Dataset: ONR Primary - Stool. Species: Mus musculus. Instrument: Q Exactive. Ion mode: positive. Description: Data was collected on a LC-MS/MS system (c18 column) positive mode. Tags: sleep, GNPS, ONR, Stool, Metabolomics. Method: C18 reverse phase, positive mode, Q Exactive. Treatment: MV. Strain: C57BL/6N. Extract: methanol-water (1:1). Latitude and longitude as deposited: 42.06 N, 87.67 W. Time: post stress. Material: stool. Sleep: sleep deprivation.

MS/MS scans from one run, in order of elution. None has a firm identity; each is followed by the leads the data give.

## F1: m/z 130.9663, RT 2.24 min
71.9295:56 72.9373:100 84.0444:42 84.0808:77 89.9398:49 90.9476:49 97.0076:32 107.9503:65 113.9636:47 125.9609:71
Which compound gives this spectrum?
Likely inorganic or metal-containing ion. Estimated probability 0.80.

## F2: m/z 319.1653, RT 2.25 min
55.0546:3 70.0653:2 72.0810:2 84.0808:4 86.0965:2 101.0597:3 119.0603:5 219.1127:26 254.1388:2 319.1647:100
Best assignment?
Ion formula probably C17H23N2O4+. Estimated probability 0.50.
Structure candidates for C17H23N2O4 [M]+, most likely first: O=C(O)CCCCn1c[n+](CCCCC(=O)O)c2ccccc21 (in silico): 15% | other: 85%
Peak formulas, by exact mass: 319.1647: C17H23N2O4+ (precursor) | 254.1388: C13H20NO4+ (C4H3N lost) | 219.1127: C12H15N2O2+ | 119.0603: C7H7N2+ | 101.0597: C5H9O2+ | 86.0965: C5H12N+ | 84.0808: C5H10N+ | 72.0810: C4H10N+ | 70.0653: C4H8N+ | 55.0546: C4H7+

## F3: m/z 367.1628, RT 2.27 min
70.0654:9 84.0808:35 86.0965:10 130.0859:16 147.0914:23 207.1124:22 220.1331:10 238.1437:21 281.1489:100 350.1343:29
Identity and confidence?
Low-mass fragments fit 147.0914 C9H11N2+, 130.0859 C6H12NO2+, 86.0965 C5H12N+, 84.0808 C5H10N+, 70.0654 C4H8N+. Possible markers: 84.0808 (lysine or pipecolate immonium). Candidate ion formulas, none certain: C19H24N2NaO4+ (83% of fragment height). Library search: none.

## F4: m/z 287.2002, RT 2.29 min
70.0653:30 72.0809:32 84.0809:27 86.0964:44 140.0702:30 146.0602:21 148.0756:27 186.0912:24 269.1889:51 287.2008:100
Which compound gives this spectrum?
Precursor loses H2O to 269.1889. Low-mass fragments fit 86.0964 C5H12N+, 84.0809 C5H10N+, 72.0809 C4H10N+, 70.0653 C4H8N+. Possible markers: 86.0964 (leucine or isoleucine immonium), 84.0809 (lysine or pipecolate immonium), 70.0653 (proline immonium). No formula scored well. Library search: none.

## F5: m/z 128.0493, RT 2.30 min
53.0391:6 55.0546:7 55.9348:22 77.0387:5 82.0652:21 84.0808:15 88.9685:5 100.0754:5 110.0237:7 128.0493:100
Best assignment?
Ion formula C9H6N+; adduct and structure open. Another ion of the same compound would help confirm this.

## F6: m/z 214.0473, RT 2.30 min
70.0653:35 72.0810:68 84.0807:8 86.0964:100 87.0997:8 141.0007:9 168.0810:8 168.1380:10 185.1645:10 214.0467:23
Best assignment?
Ion formula probably C10H9NNaO3+. Another ion of the same compound would help confirm this. Some main peaks are unassigned, so the spectrum may be mixed.

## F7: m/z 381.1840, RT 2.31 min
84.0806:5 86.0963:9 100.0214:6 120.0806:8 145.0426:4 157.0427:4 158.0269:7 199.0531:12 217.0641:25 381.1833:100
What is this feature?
Candidate ion formulas, none certain: C19H29N2O4S+ (89% of fragment height). If right, neutral C19H28N2O4S, [M+H]+. If C19H29N2O4S+: fragment formulas: 217.0641 C8H13N2O3S+, 158.0269 C6H8NO2S+, 157.0427 C6H9N2OS+, 145.0426 C5H9N2OS+, 120.0806 C8H10N+, 100.0214 C4H6NS+, 86.0963 C5H12N+, 84.0806 C5H10N+. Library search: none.

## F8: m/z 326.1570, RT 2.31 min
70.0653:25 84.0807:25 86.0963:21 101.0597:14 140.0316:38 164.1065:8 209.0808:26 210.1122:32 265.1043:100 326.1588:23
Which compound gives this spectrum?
Low-mass fragments fit 164.1065 C10H14NO+, 101.0597 C5H9O2+, 86.0963 C5H12N+, 84.0807 C5H10N+, 70.0653 C4H8N+. Possible markers: 86.0963 (leucine or isoleucine immonium), 84.0807 (lysine or pipecolate immonium), 70.0653 (proline immonium). Candidate ion formulas, none certain: C14H25NNaO6+ (87% of fragment height). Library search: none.

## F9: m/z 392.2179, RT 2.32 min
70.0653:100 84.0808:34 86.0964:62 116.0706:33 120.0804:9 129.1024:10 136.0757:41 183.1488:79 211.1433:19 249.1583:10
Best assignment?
Tentatively Pro-Leu-Tyr, CC(C)CC(NC(=O)C1CCCN1)C(=O)NC(Cc1ccc(O)cc1)C(=O)O or a related isomer (C20H29N3O5, [M+H]+). Estimated probability 0.52.
Structure candidates for C20H29N3O5 [M+H]+, most likely first: Pro-Ile-Tyr, CCC(C)C(NC(=O)C1CCCN1)C(=O)NC(Cc1ccc(O)cc1)C(=O)O: 25% | Pro-Leu-Tyr, CC(C)CC(NC(=O)C1CCCN1)C(=O)NC(Cc1ccc(O)cc1)C(=O)O: 6% | other: 69%
Peak formulas, by exact mass: 211.1433: C11H19N2O2+ | 183.1488: C10H19N2O+ | 136.0757: C8H10NO+ | 129.1024: C6H13N2O+ | 120.0804: C8H10N+ | 116.0706: C5H10NO2+ | 86.0964: C5H12N+ | 84.0808: C5H10N+ | 70.0653: C4H8N+

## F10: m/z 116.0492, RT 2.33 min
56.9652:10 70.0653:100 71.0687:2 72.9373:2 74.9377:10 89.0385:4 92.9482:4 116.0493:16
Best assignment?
Ion formula probably C8H6N+. May be an in-source fragment. Some main peaks are unassigned, so the spectrum may be mixed.

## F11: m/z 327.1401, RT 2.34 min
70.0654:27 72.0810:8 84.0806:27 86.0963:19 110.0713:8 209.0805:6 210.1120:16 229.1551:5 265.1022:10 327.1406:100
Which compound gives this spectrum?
Low-mass fragments fit 110.0713 C5H8N3+, 86.0963 C5H12N+, 84.0806 C5H10N+, 72.0810 C4H10N+, 70.0654 C4H8N+. Possible markers: 110.0713 (histidine immonium), 86.0963 (leucine or isoleucine immonium), 84.0806 (lysine or pipecolate immonium). No formula scored well. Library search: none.

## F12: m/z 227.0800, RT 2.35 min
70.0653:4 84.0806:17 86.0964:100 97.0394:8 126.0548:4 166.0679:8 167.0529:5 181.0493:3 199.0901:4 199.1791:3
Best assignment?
Low-mass fragments fit 97.0394 C4H5N2O+, 86.0964 C5H12N+, 84.0806 C5H10N+. Possible markers: 86.0964 (leucine or isoleucine immonium), 84.0806 (lysine or pipecolate immonium). No formula scored well. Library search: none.

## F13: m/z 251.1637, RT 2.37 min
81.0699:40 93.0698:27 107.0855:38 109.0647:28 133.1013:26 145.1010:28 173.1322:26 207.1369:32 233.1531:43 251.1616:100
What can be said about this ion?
Precursor loses H2O to 233.1531. Low-mass fragments fit 173.1322 C13H17+, 145.1010 C11H13+, 133.1013 C10H13+, 109.0647 C7H9O+, 107.0855 C8H11+, 93.0698 C7H9+, 81.0699 C6H9+. No formula scored well. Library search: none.

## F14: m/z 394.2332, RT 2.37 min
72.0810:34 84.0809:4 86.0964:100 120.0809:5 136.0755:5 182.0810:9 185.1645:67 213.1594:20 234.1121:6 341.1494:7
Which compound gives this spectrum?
Tentatively Leu-Val-Tyr, CC(C)CC(N)C(=O)NC(C(=O)NC(Cc1ccc(O)cc1)C(=O)O)C(C)C or a related isomer (C20H31N3O5, [M+H]+). Estimated probability 0.52.
Structure candidates for C20H31N3O5 [M+H]+, most likely first: Leu-Val-Tyr, CC(C)CC(N)C(=O)NC(C(=O)NC(Cc1ccc(O)cc1)C(=O)O)C(C)C: 41% | Ile-Val-Tyr, CCC(C)C(N)C(=O)NC(C(=O)NC(Cc1ccc(O)cc1)C(=O)O)C(C)C: 12% | other: 47%
Peak formulas, by exact mass: 234.1121: C13H16NO3+ | 213.1594: C11H21N2O2+ | 185.1645: C10H21N2O+ | 182.0810: C9H12NO3+ | 136.0755: C8H10NO+ | 120.0809: C8H10N+ | 86.0964: C5H12N+ | 84.0809: C5H10N+ | 72.0810: C4H10N+

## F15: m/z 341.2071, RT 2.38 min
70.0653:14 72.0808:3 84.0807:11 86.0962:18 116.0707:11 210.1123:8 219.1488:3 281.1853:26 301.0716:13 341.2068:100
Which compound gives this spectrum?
Precursor loses C2H4O2 to 281.1853. Low-mass fragments fit 116.0707 C5H10NO2+, 86.0962 C5H12N+, 84.0807 C5H10N+, 72.0808 C4H10N+, 70.0653 C4H8N+. Possible markers: 86.0962 (leucine or isoleucine immonium), 84.0807 (lysine or pipecolate immonium), 70.0653 (proline immonium). Candidate ion formulas, none certain: C17H29N2O5+ (79% of fragment height). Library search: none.
